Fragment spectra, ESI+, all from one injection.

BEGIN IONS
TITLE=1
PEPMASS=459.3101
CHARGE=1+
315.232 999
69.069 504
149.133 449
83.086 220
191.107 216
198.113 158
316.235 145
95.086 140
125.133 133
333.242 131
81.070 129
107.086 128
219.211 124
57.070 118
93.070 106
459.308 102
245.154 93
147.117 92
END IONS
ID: Tentatively Chaxine B, CC(C)C(C)C=CC(C)C1CCC2C(=CC(=O)OC3(C)CCC(O)CC3=O)C(=O)CCC21C or a related isomer (C28H42O5, [M+H]+). Likely class: Prenol lipids. RT = 8.1 min.
Assigned peaks: m/z 459.308 C28H43O5+ (precursor); m/z 333.242 C21H33O3+; m/z 315.232 C21H31O2+; m/z 245.154 C16H21O2+; m/z 219.211 C16H27+; m/z 191.107 C12H15O2+; m/z 149.133 C11H17+; m/z 147.117 C11H15+; m/z 125.133 C9H17+; m/z 107.086 C8H11+; m/z 95.086 C7H11+; m/z 93.070 C7H9+; m/z 83.086 C6H11+; m/z 81.070 C6H9+; m/z 69.069 C5H9+; m/z 57.070 C4H9+
Ranked candidates for C28H42O5 [M+H]+: Chaxine B, CC(C)C(C)C=CC(C)C1CCC2C(=CC(=O)OC3(C)CCC(O)CC3=O)C(=O)CCC21C 0.41; CC(C)C(C)C=CC(C)C1CCC2C(=CC(=O)OC3CCC(C)(O)C(=O)C3)C(=O)CCC21C 0.16; something else 0.43

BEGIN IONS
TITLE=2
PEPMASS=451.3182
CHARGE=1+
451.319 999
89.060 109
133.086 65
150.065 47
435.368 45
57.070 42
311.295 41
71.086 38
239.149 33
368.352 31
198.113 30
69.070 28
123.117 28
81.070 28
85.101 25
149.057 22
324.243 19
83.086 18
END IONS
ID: Ion C28H44NaO3+, likely [M+Na]+ of C28H44O3; structure open. A better scan would help confirm this. RT = 8.1 min.
Assigned peaks: m/z 451.319 C28H44NaO3+ (precursor); m/z 324.243 C21H33NaO+•; m/z 311.295 C20H39O2+; m/z 149.057 C7H10NaO2+; m/z 123.117 C9H15+; m/z 85.101 C6H13+; m/z 83.086 C6H11+; m/z 81.070 C6H9+; m/z 71.086 C5H11+; m/z 69.070 C5H9+; m/z 57.070 C4H9+

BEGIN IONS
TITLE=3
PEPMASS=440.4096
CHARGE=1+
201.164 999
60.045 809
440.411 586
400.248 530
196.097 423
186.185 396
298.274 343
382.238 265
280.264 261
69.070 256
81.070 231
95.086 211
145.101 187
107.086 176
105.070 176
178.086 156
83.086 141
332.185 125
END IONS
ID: Ion C27H54NO3+, likely [M+H]+ of C27H53NO3; structure open. A better scan would help confirm this. RT = 8.0 min.
Assigned peaks: m/z 440.411 C27H54NO3+ (precursor); m/z 298.274 C18H36NO2+; m/z 280.264 C18H34NO+; m/z 201.164 C15H21+; m/z 186.185 C11H24NO+; m/z 145.101 C11H13+; m/z 107.086 C8H11+; m/z 105.070 C8H9+; m/z 95.086 C7H11+; m/z 83.086 C6H11+; m/z 81.070 C6H9+; m/z 69.070 C5H9+; m/z 60.045 C2H6NO+
Ranked candidates for C27H53NO3 [M+H]+: CCCCCCCCCCCCCCCC(=O)OCCN1C(C)(C)CC(O)CC1(C)C (in silico) 0.18; something else 0.82

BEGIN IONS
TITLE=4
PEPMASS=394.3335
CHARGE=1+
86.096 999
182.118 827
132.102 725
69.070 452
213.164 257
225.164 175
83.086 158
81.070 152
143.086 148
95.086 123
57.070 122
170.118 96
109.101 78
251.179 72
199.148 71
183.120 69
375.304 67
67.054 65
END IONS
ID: Ion C24H44NO3+, likely [M+H]+ of C24H43NO3; structure open. Likely class: Carboxylic acids and derivatives. RT = 8.1 min.
Assigned peaks: m/z 213.164 C16H21+; m/z 199.148 C15H19+; m/z 182.118 C10H16NO2+; m/z 170.118 C9H16NO2+; m/z 143.086 C11H11+; m/z 132.102 C6H14NO2+; m/z 109.101 C8H13+; m/z 95.086 C7H11+; m/z 86.096 C5H12N+; m/z 83.086 C6H11+; m/z 81.070 C6H9+; m/z 69.070 C5H9+; m/z 67.054 C5H7+; m/z 57.070 C4H9+

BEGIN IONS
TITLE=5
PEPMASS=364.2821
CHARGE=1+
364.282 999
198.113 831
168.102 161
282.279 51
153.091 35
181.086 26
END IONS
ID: Ion C20H39NNaO3+, likely [M+Na]+ of C20H39NO3; structure open. RT = 8.1 min

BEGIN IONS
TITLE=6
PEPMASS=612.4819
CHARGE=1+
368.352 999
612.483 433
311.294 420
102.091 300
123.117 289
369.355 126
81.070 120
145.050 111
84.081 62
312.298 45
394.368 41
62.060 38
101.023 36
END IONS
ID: Tentative composition C35H66NO7+. RT = 8.1 min.
Assigned peaks: m/z 612.483 C35H66NO7+ (precursor); m/z 394.368 C25H48NO2+; m/z 368.352 C23H46NO2+; m/z 311.294 C20H39O2+; m/z 145.050 C6H9O4+; m/z 123.117 C9H15+; m/z 102.091 C5H12NO+; m/z 84.081 C5H10N+; m/z 81.070 C6H9+
Ranked candidates for C35H65NO7 [M+H]+: CCCCCCCCCCCCCCCCCC(=O)OCCN1C(C)(C)CC(OC(=O)CCC(=O)OCCO)CC1(C)C (in silico) 0.20; something else 0.80

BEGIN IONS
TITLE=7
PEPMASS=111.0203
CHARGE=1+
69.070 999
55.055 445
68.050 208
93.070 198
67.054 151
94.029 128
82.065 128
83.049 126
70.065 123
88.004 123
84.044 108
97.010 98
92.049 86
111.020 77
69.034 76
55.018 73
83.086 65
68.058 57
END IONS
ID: Small ions: 55.018 C3H3O+. RT = 8.0 min

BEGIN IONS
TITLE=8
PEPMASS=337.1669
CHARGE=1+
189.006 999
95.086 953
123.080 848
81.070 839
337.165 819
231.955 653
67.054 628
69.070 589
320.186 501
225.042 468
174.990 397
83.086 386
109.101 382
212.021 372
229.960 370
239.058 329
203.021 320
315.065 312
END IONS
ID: Small ions: 123.080 C8H11O+, 109.101 C8H13+, 95.086 C7H11+, 83.086 C6H11+, 81.070 C6H9+, 69.070 C5H9+, 67.054 C5H7+. RT = 8.1 min

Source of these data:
Species: Alternaria
Mass spectrometer: Q Exactive
Study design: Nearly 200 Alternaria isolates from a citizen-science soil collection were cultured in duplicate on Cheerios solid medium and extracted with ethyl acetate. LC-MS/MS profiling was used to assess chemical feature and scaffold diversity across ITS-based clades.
This injection: extract: ethyl acetate; material: fungal culture extract; method: C18 reverse phase, positive ESI, Q Exactive; time: 3 weeks
Data set: Chemical and Genetic Fungal Diversity
Tags: LCMS, ALTERNARIA
